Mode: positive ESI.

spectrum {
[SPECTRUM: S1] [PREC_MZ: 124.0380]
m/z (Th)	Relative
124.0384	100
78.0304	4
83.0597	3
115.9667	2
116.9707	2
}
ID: Best ion formula, uncertain: C6H6NO2+. A better scan would help confirm this. tR 637 s.

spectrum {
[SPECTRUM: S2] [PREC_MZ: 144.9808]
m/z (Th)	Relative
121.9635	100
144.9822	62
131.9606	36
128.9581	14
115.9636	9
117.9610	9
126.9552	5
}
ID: Reads as inorganic or metal-containing ion. Estimated probability 0.80. tR 637 s.

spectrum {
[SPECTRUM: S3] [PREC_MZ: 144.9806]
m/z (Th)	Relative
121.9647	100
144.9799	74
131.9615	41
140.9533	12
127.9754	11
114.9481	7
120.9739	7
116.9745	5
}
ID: Reads as inorganic or metal-containing ion. Estimated probability 0.80. tR 638 s.

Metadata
Sample origin: Mus musculus
MS platform: maXis
Run details: health: autism spectrum disorder model
Dataset: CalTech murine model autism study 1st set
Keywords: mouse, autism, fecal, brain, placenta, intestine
